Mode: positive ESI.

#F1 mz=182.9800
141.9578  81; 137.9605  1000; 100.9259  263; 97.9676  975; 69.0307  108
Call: Reads as inorganic or metal-containing ion. This scan alone may not settle the call. Confidence 0.76. RT = 8.3 min

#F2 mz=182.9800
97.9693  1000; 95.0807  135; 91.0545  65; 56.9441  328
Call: Reads as inorganic or metal-containing ion. This scan alone may not settle the call. Confidence 0.77. RT = 9.7 min

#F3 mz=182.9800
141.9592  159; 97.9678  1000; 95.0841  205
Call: Reads as inorganic or metal-containing ion. Confidence 0.80. RT = 9.8 min

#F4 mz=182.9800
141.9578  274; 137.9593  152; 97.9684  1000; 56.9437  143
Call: Reads as inorganic or metal-containing ion. This scan alone may not settle the call. Confidence 0.78. RT = 10.1 min

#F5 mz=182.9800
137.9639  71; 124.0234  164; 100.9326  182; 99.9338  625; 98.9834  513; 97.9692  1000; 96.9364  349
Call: Reads as inorganic or metal-containing ion. This scan alone may not settle the call. Confidence 0.77. RT = 11.4 min

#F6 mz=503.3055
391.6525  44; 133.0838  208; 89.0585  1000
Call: [M+H]+ of C22H46O12, probably undecaethylene glycol, OCCOCCOCCOCCOCCOCCOCCOCCOCCOCCOCCO. Confidence 0.89. RT = 12.1 min.
Peak formulas, by exact mass: m/z 133.0838 C6H13O3+ (*CCOCCOCCO); m/z 89.0585 C4H9O2+ (*CCOCCO)
Structure candidates for C22H46O12 [M+H]+, most likely first: 0.89 undecaethylene glycol, OCCOCCOCCOCCOCCOCCOCCOCCOCCOCCOCCO; 0.11 none of these

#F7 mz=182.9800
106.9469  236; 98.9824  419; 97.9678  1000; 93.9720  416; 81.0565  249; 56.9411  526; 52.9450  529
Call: Reads as inorganic or metal-containing ion. This scan alone may not settle the call. Confidence 0.78. RT = 12.2 min

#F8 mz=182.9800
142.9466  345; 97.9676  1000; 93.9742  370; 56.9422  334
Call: Reads as inorganic or metal-containing ion. This scan alone may not settle the call. Confidence 0.76. RT = 12.5 min

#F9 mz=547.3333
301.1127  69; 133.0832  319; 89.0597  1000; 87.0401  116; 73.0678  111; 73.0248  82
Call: [M+H]+ of C24H50O13, probably dodecaethylene glycol, OCCOCCOCCOCCOCCOCCOCCOCCOCCOCCOCCOCCO. Likely class: Organooxygen compounds. This scan alone may not settle the call. Confidence 0.83. RT = 12.7 min.
Peak formulas, by exact mass: m/z 301.1127 C10H21O10+; m/z 89.0597 C4H9O2+ (*CCOCCO)
Structure candidates for C24H50O13 [M+H]+, most likely first: 0.83 dodecaethylene glycol, OCCOCCOCCOCCOCCOCCOCCOCCOCCOCCOCCOCCO; 0.04 OCCOCCOCCOCCOCCOCCCCOCCOCCOCCOCCOCCOO; 0.13 none of these

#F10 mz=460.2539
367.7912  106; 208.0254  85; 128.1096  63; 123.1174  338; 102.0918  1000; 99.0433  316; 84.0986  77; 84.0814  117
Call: Fragments with one fitting formula: 123.1174 C9H15+, 84.0814 C5H10N+. Formula candidates: C22H38NO9+ 0.27. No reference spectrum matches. RT = 12.8 min

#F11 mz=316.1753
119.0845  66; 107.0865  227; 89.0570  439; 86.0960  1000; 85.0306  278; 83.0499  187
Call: Ion formula probably C15H26NO6+. Another ion of the same compound would help confirm this. Confidence 0.81. RT = 12.9 min.
Peak formulas, by exact mass: m/z 119.0845 C9H11+ (C6H15NO6 lost); m/z 107.0865 C8H11+; m/z 83.0499 C5H7O+

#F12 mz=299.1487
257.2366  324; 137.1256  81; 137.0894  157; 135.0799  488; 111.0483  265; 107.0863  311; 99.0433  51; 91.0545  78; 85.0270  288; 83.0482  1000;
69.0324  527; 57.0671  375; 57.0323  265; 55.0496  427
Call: C15H23O6+; most likely C15H22O6 as [M+H]+. No structure assigned. This scan alone may not settle the call. Confidence 0.80. RT = 12.9 min.
Peak formulas, by exact mass: m/z 135.0799 C9H11O+ (C6H12O5 lost); m/z 107.0863 C8H11+ (C7H12O6 lost); m/z 99.0433 C5H7O2+; m/z 91.0545 C7H7+; m/z 85.0270 C4H5O2+; m/z 83.0482 C5H7O+; m/z 69.0324 C4H5O+; m/z 57.0323 C3H5O+

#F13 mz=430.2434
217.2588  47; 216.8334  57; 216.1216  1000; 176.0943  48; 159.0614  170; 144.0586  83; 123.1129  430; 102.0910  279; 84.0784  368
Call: Tentatively COC(=O)CCC(=O)OCCN1C(C)(C)CC(OC(=O)CCC(=O)OC)CC1(C)C (C21H35NO8, [M+H]+). This scan alone may not settle the call. Confidence 0.58. RT = 13.0 min.
Peak formulas, by exact mass: m/z 216.1216 C10H18NO4+; m/z 102.0910 C5H12NO+
Structure candidates for C21H35NO8 [M+H]+, most likely first: 0.58 COC(=O)CCC(=O)OCCN1C(C)(C)CC(OC(=O)CCC(=O)OC)CC1(C)C; 0.42 none of these

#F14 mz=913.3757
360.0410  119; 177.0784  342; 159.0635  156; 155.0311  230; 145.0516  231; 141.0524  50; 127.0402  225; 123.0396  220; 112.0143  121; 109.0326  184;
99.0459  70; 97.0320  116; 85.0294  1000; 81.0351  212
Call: Fragments with one fitting formula: 85.0294 C4H5O2+, 81.0351 C5H5O+. No confident formula. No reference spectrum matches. RT = 13.2 min

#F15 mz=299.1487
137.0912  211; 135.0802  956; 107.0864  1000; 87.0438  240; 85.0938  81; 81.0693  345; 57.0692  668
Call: Ion formula probably C15H23O6+. Confidence 0.68. RT = 13.6 min.
Peak formulas, by exact mass: m/z 135.0802 C9H11O+ (C6H12O5 lost); m/z 107.0864 C8H11+ (C7H12O6 lost); m/z 87.0438 C4H7O2+; m/z 81.0693 C6H9+; m/z 57.0692 C4H9+
Structure candidates for C15H22O6 [M+H]+, most likely first: 0.46 CC(=O)C1(C)CC2(CC(COCC(C)C)OC2=O)C(=O)O1; 0.54 none of these

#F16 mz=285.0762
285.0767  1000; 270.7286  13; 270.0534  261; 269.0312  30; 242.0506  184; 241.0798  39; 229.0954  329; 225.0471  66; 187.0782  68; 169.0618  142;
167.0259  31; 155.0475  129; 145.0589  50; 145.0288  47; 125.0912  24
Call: C16H13O5+; most likely C16H12O5 as [M+H]+. No structure assigned. RT = 16.2 min

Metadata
Source: Streptomyces sp.
Instrument: 6530A Q-TOF LC/MS
Study design: Extracts of environmental Streptomyces and Nocardia actinobacterial isolates from Mexico were profiled by LC-MS/MS for natural products discovery. The design is a survey of isolates without treatment groups.
Latitude and longitude as deposited: 18.06 N, 89.48 W
Dataset: Mexican Actinobacterial Isolates
